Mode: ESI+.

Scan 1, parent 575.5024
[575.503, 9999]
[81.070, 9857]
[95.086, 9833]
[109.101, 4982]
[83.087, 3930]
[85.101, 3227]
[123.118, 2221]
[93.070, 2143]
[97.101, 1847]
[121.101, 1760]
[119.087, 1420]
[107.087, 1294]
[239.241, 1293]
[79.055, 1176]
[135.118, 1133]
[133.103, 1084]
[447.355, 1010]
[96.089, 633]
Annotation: Formula candidates: C37H67O4+, score 0.67. The first would be C37H66O4 as [M+H]+. Under C37H67O4+: main product ions: 121.101 C9H13+, 109.101 C8H13+, 97.101 C7H13+, 95.086 C7H11+, 93.070 C7H9+, 85.101 C6H13+, 83.087 C6H11+, 81.070 C6H9+, 79.055 C6H7+. Elutes at 6.7 min.

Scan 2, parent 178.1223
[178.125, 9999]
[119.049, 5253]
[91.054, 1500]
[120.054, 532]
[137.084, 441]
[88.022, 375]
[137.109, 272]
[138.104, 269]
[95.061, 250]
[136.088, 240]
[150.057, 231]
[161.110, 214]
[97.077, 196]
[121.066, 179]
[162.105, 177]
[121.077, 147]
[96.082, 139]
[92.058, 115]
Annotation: Neutral losses: C3H9N to 119.049. Formula candidates: C11H16NO+, score 0.58. The first would be C11H15NO as [M+H]+. Under C11H16NO+: fragment formulas: 119.049 C8H7O+, 91.054 C7H7+. Elutes at 6.3 min.

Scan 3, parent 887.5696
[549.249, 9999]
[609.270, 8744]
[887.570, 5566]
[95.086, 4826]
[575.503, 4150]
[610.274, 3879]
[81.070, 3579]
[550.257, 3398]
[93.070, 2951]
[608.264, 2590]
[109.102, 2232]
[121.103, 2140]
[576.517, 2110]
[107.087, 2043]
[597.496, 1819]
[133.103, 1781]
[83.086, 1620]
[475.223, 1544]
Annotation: Best ion formula, uncertain: C55H75N4O6+. Class: Tetrapyrroles and derivatives. A better scan would help confirm this. Estimated probability 0.78. Elutes at 6.1 min.
Peak formulas, by exact mass: 887.570: precursor; 609.270: C35H37N4O6+; 608.264: C35H36N4O6+•; 576.517: C40H66NO+; 550.257: C35H36NO5+; 549.249: C33H33N4O4+; 475.223: C28H31N2O5+; 109.102: C8H13+; 107.087: C8H11+; 95.086: C7H11+; 93.070: C7H9+; 83.086: C6H11+; 81.070: C6H9+
Candidates for C55H74N4O6 [M+H]+, with the chance of each: Bacteriochlorophyll B, CC=C1c2cc3[nH]c4c(c3C)C(=O)C(C(=O)OC)c4c3nc(cc4[nH]c(cc(n2)C1C)c(C(C)=O)c4C)C(C)C3CCC(=O)OCC=C(C)CCCC(C)CCCC(C)CCCC(C)C (15%); C=Cc1c2[nH]c(c1C)C=C1NC(=C3c4[nH]c(c(C)c4C(=O)C3C(=O)OC)C=c3[nH]c(c(C=O)c3CC)=C2)C(CCC(=O)OCC=C(C)CCCC(C)CCCC(C)CCCC(C)C)C1C (4%); C=Cc1c(=CO)c2cc3nc(c4c5nc(cc6[nH]c(cc1[nH]2)c(C)c6CC)=C(C)C5=C(O)C4C(=O)OC)C(CCC(=O)OCC=C(C)CCCC(C)CCCC(C)CCCC(C)C)C3C (3%); not listed (78%)

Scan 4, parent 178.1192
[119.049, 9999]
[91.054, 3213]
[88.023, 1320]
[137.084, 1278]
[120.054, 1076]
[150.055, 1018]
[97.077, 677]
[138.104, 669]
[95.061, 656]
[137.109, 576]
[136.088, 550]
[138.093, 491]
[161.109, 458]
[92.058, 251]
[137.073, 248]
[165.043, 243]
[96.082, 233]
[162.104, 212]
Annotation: Not annotated. Elutes at 6.7 min.

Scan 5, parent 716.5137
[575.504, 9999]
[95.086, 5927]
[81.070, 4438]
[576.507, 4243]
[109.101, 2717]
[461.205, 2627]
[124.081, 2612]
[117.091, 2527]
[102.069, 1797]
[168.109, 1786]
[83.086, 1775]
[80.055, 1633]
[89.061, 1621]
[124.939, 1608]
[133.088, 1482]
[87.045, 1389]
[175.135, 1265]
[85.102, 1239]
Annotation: Tentatively the lipid PA 36:4 (C39H69O8P, [M+NH4]+). The selected precursor is its M+2 isotope peak. Estimated probability 0.57. Elutes at 6.5 min.

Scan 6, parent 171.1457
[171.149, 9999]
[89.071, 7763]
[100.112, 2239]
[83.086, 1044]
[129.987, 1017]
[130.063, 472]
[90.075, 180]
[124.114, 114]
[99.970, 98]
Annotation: No annotation. Elutes at 6.6 min.

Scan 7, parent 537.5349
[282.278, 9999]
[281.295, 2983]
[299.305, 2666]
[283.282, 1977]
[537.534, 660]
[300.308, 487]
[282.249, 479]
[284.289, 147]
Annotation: Tentatively N-[2-(hexadecanoylamino)ethyl]hexadecanamide, CCCCCCCCCCCCCCCC(=O)NCCNC(=O)CCCCCCCCCCCCCCC or a related isomer (C34H68N2O2, [M+H]+). Class: Fatty Acyls. Estimated probability 0.68. Elutes at 6.5 min.
Peak formulas, by exact mass: 537.534: precursor; 299.305: C18H39N2O+; 282.278: C18H36NO+; 281.295: C18H37N2+
Candidates for C34H68N2O2 [M+H]+, with the chance of each: N-[2-(hexadecanoylamino)ethyl]hexadecanamide, CCCCCCCCCCCCCCCC(=O)NCCNC(=O)CCCCCCCCCCCCCCC (68%); not listed (32%)

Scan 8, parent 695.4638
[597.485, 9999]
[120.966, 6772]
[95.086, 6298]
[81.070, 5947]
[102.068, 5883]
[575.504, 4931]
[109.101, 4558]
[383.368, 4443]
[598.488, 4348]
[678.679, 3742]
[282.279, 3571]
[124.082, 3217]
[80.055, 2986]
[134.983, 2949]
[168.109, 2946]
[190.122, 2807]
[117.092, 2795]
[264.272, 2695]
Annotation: Ion C37H69NaO8P+, likely [M+Na]+ of C37H69O8P; structure open. Class: Glycerophospholipids. Estimated probability 0.85. Elutes at 6.6 min.
Peak formulas, by exact mass: 597.485: C37H66NaO4+; 575.504: C35H68NaO4+; 383.368: C28H47+; 134.983: C3H4O4P+; 109.101: C8H13+; 95.086: C7H11+; 81.070: C6H9+

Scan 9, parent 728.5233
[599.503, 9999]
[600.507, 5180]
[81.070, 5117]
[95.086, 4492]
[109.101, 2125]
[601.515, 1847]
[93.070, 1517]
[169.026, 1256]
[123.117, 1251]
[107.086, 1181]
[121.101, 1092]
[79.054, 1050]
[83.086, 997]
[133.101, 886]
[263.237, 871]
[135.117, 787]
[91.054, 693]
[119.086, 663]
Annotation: [M+NH4]+ of C40H71O8P; probably CCCCCC=CCC=CCCCCCCCC(=O)OCC(COP(=O)(O)OC)OC(=O)CCCCCCCC=CCC=CCCCCC or a near isomer. Estimated probability 0.72. Elutes at 6.1 min.
Peak formulas, by exact mass: 599.503: C39H67O4+; 263.237: C18H31O+; 169.026: C4H10O5P+; 135.117: C10H15+; 133.101: C10H13+; 123.117: C9H15+; 121.101: C9H13+; 119.086: C9H11+; 109.101: C8H13+; 107.086: C8H11+; 95.086: C7H11+; 93.070: C7H9+; 91.054: C7H7+; 83.086: C6H11+; 81.070: C6H9+; 79.054: C6H7+
Candidates for C40H71O8P [M+NH4]+, with the chance of each: CCCCCC=CCC=CCCCCCCCC(=O)OCC(COP(=O)(O)OC)OC(=O)CCCCCCCC=CCC=CCCCCC (72%); CCC=CCC=CCC=CCCCCCCCCCC(=O)OC(COC(=O)CCCCCCCC=CCCCCCC)COP(=O)(O)OC (3%); not listed (25%)

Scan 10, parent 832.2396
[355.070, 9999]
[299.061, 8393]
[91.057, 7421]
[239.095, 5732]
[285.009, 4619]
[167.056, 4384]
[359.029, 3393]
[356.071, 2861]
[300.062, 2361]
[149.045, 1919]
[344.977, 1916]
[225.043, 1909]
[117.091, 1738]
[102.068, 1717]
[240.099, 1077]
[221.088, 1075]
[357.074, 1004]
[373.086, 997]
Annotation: Reads as siloxane background ion. Estimated probability 0.95. Elutes at 6.2 min.

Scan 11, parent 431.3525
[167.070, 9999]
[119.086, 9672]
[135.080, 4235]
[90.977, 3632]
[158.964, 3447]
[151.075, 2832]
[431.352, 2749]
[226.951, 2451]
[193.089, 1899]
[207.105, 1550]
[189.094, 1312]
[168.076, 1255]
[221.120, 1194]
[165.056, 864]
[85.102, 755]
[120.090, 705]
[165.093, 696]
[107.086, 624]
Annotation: Best ion formula, uncertain: C28H47O3+. A better scan would help confirm this. Estimated probability 0.76. Elutes at 6.6 min.
Peak formulas, by exact mass: 431.352: precursor; 167.070: C9H11O3+; 165.056: C9H9O3+; 151.075: C9H11O2+; 135.080: C9H11O+; 119.086: C9H11+; 107.086: C8H11+; 85.102: C6H13+
Candidates for C28H46O3 [M+H]+, with the chance of each: CC(=CCC1=C(O)C(C)=C(C)C(=O)C1=O)CCCC(C)CCCC(C)CCCC(C)C (10%); CC1=C(C)C2=C(CCC(C)(CCCC(C)CCCC(C)CCCC(C)C)O2)C(=O)C1=O (9%); not listed (81%)

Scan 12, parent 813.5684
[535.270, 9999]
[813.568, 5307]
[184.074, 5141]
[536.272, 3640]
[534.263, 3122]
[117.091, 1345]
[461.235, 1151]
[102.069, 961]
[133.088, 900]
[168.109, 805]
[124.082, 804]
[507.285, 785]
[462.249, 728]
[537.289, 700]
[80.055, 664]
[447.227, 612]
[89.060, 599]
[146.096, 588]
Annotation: Fragments with one fitting formula: 146.096 C10H12N+, 89.060 C4H9O2+. Elutes at 6.2 min.

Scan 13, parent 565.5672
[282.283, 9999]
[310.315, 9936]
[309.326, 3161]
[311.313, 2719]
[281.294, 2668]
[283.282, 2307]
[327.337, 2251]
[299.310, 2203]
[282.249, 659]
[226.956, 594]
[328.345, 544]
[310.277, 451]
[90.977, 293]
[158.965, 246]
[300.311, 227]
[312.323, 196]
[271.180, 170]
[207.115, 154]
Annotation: The ion is C36H73N2O2+. A better scan would help confirm this. Some main peaks are unassigned, so the spectrum may be mixed. Elutes at 6.7 min.

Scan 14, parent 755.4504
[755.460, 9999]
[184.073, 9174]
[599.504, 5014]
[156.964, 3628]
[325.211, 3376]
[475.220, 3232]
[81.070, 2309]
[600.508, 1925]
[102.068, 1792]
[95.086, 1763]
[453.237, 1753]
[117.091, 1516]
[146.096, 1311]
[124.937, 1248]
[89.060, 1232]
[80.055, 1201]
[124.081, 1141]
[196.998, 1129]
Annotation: Fragments with one fitting formula: 146.096 C10H12N+, 95.086 C7H11+, 89.060 C4H9O2+, 81.070 C6H9+. Elutes at 6.5 min.

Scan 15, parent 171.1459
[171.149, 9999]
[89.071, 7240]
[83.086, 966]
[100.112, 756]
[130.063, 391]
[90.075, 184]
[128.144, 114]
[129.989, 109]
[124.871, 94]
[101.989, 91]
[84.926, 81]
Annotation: No annotation. Elutes at 6.2 min.

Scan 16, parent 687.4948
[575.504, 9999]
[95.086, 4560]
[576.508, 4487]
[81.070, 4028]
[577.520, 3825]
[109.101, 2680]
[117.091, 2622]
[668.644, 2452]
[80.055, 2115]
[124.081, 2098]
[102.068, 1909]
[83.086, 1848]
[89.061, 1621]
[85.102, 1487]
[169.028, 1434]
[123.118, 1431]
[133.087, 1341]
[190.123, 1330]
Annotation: Ion C38H72O8P+, likely [M+H]+ of C38H71O8P; structure open. Class: Glycerophospholipids. Estimated probability 0.83. Elutes at 6.6 min.
Peak formulas, by exact mass: 577.520: C37H69O4+; 575.504: C37H67O4+; 117.091: C6H13O2+; 109.101: C8H13+; 95.086: C7H11+; 85.102: C6H13+; 83.086: C6H11+; 81.070: C6H9+
Candidates for C38H71O8P [M+H]+, with the chance of each: CCCCCC=CCC=CCCCCCCCC(=O)OC(COC(=O)CCCCCCCCCCCCCCC)COP(=O)(O)OC (21%); CCCCCCCC=CCCCCCCCC(=O)OCC(COP(=O)(O)OC)OC(=O)CCCCCCCC=CCCCCCCC (5%); not listed (74%)

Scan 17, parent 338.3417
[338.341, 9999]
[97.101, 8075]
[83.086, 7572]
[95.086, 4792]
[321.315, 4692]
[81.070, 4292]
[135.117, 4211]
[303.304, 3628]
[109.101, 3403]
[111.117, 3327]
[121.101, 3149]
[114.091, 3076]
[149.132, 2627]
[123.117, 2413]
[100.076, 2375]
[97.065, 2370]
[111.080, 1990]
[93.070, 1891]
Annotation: Ion C22H44NO+, likely [M+H]+ of C22H43NO; structure open. Class: Fatty Acyls. Estimated probability 0.98. Elutes at 6.2 min.
Peak formulas, by exact mass: 338.341: precursor; 321.315: C22H41O+; 303.304: C22H39+; 149.132: C11H17+; 135.117: C10H15+; 123.117: C9H15+; 121.101: C9H13+; 114.091: C6H12NO+; 111.117: C8H15+; 111.080: C7H11O+; 109.101: C8H13+; 100.076: C5H10NO+; 97.101: C7H13+; 97.065: C6H9O+; 95.086: C7H11+; 93.070: C7H9+; 83.086: C6H11+; 81.070: C6H9+

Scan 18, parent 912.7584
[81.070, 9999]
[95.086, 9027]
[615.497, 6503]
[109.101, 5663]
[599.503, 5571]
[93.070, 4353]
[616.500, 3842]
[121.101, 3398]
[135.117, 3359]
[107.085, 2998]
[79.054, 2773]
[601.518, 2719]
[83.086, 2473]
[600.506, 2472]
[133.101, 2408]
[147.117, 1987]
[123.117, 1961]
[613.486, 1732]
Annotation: Best ion formula, uncertain: C57H102NO7+. Elutes at 6.5 min.
Peak formulas, by exact mass: 615.497: C39H67O5+; 613.486: C39H65O5+; 601.518: C39H69O4+; 599.503: C39H67O4+; 147.117: C11H15+; 135.117: C10H15+; 133.101: C10H13+; 123.117: C9H15+; 121.101: C9H13+; 109.101: C8H13+; 107.085: C8H11+; 95.086: C7H11+; 93.070: C7H9+; 83.086: C6H11+; 81.070: C6H9+; 79.054: C6H7+

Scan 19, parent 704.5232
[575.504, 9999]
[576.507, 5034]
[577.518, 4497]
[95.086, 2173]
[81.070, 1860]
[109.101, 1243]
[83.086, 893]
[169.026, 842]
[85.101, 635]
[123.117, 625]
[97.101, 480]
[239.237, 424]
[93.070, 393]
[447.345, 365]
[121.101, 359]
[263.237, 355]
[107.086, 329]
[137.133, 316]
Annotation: Ion C38H75NO8P+, likely [M+NH4]+ of C38H71O8P; structure open. Class: Glycerophospholipids. Estimated probability 0.96. Elutes at 6.5 min.
Peak formulas, by exact mass: 577.518: C37H69O4+; 575.504: C37H67O4+; 239.237: C16H31O+; 169.026: C4H10O5P+; 123.117: C9H15+; 109.101: C8H13+; 97.101: C7H13+; 95.086: C7H11+; 85.101: C6H13+; 83.086: C6H11+; 81.070: C6H9+
Candidates for C38H71O8P [M+NH4]+, with the chance of each: CCCCCC=CCC=CCCCCCCCC(=O)OC(COC(=O)CCCCCCCCCCCCCCC)COP(=O)(O)OC (30%); CCCCCC=CCC=CCCCCCCCC(=O)OCC(COP(=O)(O)OC)OC(=O)CCCCCCCCCCCCCCC (in silico) (4%); not listed (66%)

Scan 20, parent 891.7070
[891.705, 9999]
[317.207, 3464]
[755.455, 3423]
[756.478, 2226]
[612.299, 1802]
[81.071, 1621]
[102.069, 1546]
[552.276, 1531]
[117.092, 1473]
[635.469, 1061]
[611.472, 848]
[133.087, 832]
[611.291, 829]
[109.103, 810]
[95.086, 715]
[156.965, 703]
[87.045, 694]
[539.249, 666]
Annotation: Fragments with one fitting formula: 133.087 C6H13O3+, 95.086 C7H11+, 87.045 C4H7O2+, 81.071 C6H9+. Elutes at 6.5 min.

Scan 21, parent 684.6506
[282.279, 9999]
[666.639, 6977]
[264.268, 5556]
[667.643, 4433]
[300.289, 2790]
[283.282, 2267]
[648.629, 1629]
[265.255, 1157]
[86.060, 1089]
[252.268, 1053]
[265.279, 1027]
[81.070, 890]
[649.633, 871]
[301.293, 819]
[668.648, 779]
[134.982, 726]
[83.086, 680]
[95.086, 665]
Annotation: Ion C42H86NO5+, likely [M+H]+ of C42H85NO5; structure open. Estimated probability 0.99. Elutes at 6.6 min.
Peak formulas, by exact mass: 666.639: C42H84NO4+; 648.629: C42H82NO3+; 300.289: C18H38NO2+; 282.279: C18H36NO+; 264.268: C18H34N+; 252.268: C17H34N+; 95.086: C7H11+; 86.060: C4H8NO+; 83.086: C6H11+; 81.070: C6H9+

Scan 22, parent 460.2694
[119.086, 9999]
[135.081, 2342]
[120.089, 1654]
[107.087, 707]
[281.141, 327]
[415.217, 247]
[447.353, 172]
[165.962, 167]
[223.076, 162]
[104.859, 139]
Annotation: Fragments with one fitting formula: 119.086 C9H11+. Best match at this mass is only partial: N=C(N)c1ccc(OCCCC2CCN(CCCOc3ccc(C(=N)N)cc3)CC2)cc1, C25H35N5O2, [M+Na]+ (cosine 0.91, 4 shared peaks). Elutes at 6.5 min.

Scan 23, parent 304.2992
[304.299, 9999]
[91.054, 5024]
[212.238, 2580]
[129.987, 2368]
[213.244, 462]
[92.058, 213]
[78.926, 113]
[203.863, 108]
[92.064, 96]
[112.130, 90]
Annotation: [M]+ of C21H38N; probably Benzododecinium, CCCCCCCCCCCC[N+](C)(C)Cc1ccccc1 or a near isomer. Class: Benzene and substituted derivatives. A better scan would help confirm this. Estimated probability 0.81. Elutes at 6.8 min.
Peak formulas, by exact mass: 304.299: precursor; 212.238: C14H30N+; 91.054: C7H7+
Candidates for C21H38N [M]+, with the chance of each: Benzododecinium, CCCCCCCCCCCC[N+](C)(C)Cc1ccccc1 (81%); not listed (19%)

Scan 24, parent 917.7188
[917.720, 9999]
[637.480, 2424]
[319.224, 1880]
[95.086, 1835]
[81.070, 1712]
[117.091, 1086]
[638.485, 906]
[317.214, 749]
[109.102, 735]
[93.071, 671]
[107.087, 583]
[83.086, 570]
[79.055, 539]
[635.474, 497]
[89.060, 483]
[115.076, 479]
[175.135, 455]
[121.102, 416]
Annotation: Best ion formula, uncertain: C57H98NaO7+. Elutes at 6.4 min.
Peak formulas, by exact mass: 917.720: precursor; 319.224: C18H32NaO3+; 121.102: C9H13+; 117.091: C6H13O2+; 115.076: C6H11O2+; 107.087: C8H11+; 95.086: C7H11+; 93.071: C7H9+; 83.086: C6H11+; 81.070: C6H9+; 79.055: C6H7+

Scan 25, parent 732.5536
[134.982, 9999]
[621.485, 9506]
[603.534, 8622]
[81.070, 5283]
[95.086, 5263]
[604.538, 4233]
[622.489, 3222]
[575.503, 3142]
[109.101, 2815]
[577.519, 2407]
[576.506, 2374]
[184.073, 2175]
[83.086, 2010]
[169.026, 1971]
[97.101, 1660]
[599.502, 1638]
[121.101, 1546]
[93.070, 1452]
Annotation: Best ion formula, uncertain: C40H79NO8P+. Estimated probability 0.76. Elutes at 6.1 min.
Peak formulas, by exact mass: 621.485: C34H70O7P+; 603.534: C39H71O4+; 599.502: C39H67O4+; 577.519: C37H69O4+; 575.503: C37H67O4+; 184.073: C5H15NO4P+; 169.026: C4H10O5P+; 121.101: C9H13+; 109.101: C8H13+; 97.101: C7H13+; 95.086: C7H11+; 93.070: C7H9+; 83.086: C6H11+; 81.070: C6H9+

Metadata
Source: Zea mays with Bacillus subtilis
Mass spectrometer: Q-Exactive
Preparation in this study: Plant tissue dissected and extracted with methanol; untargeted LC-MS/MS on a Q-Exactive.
Treatment: Bacillus subtilis inoculation
Material: corn plant tissue
Extract: methanol
Data set: Corn-Bacillus Interaction V
Repository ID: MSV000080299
